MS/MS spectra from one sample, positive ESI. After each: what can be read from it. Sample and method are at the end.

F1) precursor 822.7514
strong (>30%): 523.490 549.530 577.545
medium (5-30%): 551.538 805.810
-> Ion formula C51H100NO6+; adduct and structure open. This scan alone may not settle the call. Retention 1664 s.

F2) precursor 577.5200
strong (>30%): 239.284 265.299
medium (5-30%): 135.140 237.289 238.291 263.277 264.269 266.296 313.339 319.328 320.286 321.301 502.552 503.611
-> Ion formula C37H69O4+; adduct and structure open. This scan alone may not settle the call. Retention 1666 s.

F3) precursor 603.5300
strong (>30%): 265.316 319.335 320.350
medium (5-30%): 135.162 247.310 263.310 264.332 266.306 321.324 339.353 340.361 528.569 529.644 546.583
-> Ion formula C39H71O4+; adduct and structure open. This scan alone may not settle the call. Retention 1668 s.

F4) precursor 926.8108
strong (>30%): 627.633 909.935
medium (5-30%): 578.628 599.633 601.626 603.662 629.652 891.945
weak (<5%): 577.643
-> Ion formula C59H108NO6+; adduct and structure open. This scan alone may not settle the call. Retention 1672 s.

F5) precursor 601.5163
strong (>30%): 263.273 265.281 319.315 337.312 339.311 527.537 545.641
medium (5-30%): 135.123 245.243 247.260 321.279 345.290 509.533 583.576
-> Ion formula probably C39H69O4+. This scan alone may not settle the call. Retention 1676 s.

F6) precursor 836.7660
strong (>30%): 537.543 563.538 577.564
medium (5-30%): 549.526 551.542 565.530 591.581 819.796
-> Ion formula probably C52H102NO6+. This scan alone may not settle the call. Retention 1678 s.

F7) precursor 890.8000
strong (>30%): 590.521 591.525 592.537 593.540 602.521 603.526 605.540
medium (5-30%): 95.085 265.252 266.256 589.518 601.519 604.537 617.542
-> Ion formula probably C56H106NO6+. What was isolated is the M+2 isotope of that ion. Retention 1680 s.

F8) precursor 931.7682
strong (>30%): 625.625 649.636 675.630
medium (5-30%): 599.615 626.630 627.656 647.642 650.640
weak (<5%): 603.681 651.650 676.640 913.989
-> Ion formula C59H104NaO6+; adduct and structure open. This scan alone may not settle the call. Retention 1683 s.

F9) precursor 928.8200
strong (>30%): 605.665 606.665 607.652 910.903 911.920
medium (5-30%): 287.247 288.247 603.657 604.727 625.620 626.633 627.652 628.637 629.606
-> Ion formula probably C59H108NO6+. What was isolated is the M+2 isotope of that ion. Retention 1691 s.

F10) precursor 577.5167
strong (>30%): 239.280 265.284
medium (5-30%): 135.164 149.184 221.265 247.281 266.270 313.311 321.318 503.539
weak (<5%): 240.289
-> Ion formula C37H69O4+; adduct and structure open. This scan alone may not settle the call. Retention 1691 s.

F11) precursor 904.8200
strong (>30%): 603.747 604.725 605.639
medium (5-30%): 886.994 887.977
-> Ion formula probably C57H108NO6+. What was isolated is the M+2 isotope of that ion. Retention 1693 s.

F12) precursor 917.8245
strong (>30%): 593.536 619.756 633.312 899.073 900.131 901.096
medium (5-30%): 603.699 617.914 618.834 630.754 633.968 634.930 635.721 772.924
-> Ion formula probably C57H109N2O6+. This scan alone may not settle the call. Much of the strong signal is not assigned to this ion. Retention 1693 s.

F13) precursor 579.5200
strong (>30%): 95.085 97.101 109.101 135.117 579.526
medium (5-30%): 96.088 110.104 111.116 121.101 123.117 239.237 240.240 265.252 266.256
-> Small ions: 135.117 C10H15+, 123.117 C9H15+, 121.101 C9H13+, 111.116 C8H15+, 109.101 C8H13+, 97.101 C7H13+, 95.085 C7H11+. Retention 1697 s.

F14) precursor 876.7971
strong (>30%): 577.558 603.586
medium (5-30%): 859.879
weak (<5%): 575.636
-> Ion formula C55H106NO6+; adduct and structure open. This scan alone may not settle the call. Retention 1698 s.

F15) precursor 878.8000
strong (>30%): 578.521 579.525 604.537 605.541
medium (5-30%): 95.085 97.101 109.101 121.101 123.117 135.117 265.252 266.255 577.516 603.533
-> Small ions: 135.117 C10H15+, 123.117 C9H15+, 121.101 C9H13+, 109.101 C8H13+, 97.101 C7H13+, 95.085 C7H11+. Retention 1700 s.

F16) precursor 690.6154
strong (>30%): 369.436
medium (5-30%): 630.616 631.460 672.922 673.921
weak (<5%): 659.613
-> Ion formula probably C47H80NO2+. This scan alone may not settle the call. Much of the strong signal is not assigned to this ion. Retention 1704 s.

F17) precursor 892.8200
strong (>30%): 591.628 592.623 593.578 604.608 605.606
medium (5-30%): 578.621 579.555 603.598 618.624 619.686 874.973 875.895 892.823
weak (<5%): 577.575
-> Ion formula probably C56H108NO6+. What was isolated is the M+2 isotope of that ion. Retention 1707 s.

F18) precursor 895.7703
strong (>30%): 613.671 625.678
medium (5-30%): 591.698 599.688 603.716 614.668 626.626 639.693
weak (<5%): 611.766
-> Ion formula C56H104NaO6+; adduct and structure open. This scan alone may not settle the call. Retention 1708 s.

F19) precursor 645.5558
strong (>30%): 277.213 [C16H30NaO2+] 645.557 [C43H74NaO2+ (precursor)]
medium (5-30%): 147.116 [C11H15+] 149.131 [C11H17+] 161.132 [C12H17+] 369.351 [C27H45+]
weak (<5%): 95.085 [C7H11+] 109.101 [C8H13+] 123.116 [C9H15+] 135.116 [C10H15+] 175.148 [C13H19+] 215.180
-> A weak lead: CE 16:1, C43H74O2, [M+Na]+. Retention 1712 s.

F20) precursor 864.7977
strong (>30%): 565.613 577.627 [C40H81O+] 591.652
medium (5-30%): 551.608 563.655 564.898 579.639 605.668 847.884
-> Ion formula C54H106NO6+; adduct and structure open. This scan alone may not settle the call. Retention 1714 s.

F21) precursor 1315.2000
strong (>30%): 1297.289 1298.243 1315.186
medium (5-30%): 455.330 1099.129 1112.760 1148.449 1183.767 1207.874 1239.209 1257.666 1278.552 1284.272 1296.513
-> Ion formula C90H156NO4+; adduct and structure open. This ion alone may not settle the call. Much of the strong signal is not assigned to this ion. Retention 1714 s.

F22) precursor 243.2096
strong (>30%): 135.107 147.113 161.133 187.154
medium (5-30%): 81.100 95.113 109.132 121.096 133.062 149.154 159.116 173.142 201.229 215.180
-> Ion formula C18H27+; adduct and structure open. This scan alone may not settle the call. Much of the strong signal is not assigned to this ion. Retention 1716 s.

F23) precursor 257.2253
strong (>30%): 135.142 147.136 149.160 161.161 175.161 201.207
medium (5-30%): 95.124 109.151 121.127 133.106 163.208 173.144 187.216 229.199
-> Ion formula C19H29+; adduct and structure open. This scan alone may not settle the call. Much of the strong signal is not assigned to this ion. Retention 1716 s.

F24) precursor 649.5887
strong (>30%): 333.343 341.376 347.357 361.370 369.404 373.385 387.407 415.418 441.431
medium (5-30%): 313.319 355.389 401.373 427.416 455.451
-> Ion formula probably C45H77O2+. This scan alone may not settle the call. Much of the strong signal is not assigned to this ion. Retention 1719 s.

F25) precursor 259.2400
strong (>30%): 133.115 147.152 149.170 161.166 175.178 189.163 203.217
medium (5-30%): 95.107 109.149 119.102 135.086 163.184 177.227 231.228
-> Ion formula C19H31+; adduct and structure open. This scan alone may not settle the call. Much of the strong signal is not assigned to this ion. Retention 1721 s.

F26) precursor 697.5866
strong (>30%): 329.245 [C20H34NaO2+] 697.588 [C47H78NaO2+ (precursor)]
medium (5-30%): 147.117 [C11H15+] 161.132 [C12H17+] 330.248 369.351 [C27H45+]
weak (<5%): 135.117 149.132 175.148
-> Likely formula C47H78O2 ([M+Na]+, ion C47H78NaO2+). Class: Steroids and steroid derivatives. Retention 1725 s.

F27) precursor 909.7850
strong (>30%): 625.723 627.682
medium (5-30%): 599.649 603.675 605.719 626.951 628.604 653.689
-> Ion formula C57H106NaO6+; adduct and structure open. This scan alone may not settle the call. Retention 1726 s.

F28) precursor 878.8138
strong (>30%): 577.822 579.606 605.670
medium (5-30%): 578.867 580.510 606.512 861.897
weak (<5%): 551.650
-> Ion formula probably C55H108NO6+. Retention 1727 s.

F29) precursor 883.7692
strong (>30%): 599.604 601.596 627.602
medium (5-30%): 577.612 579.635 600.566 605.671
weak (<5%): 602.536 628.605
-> Ion formula C55H104NaO6+; adduct and structure open. This scan alone may not settle the call. Retention 1729 s.

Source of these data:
Organism: Homo sapiens
MS platform: LTQ Velos ETD
Study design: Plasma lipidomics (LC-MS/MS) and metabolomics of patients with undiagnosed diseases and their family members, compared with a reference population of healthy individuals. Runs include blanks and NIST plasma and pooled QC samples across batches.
Method: LC-MS/MS lipidomics, positive mode
Material: blood plasma
Dataset: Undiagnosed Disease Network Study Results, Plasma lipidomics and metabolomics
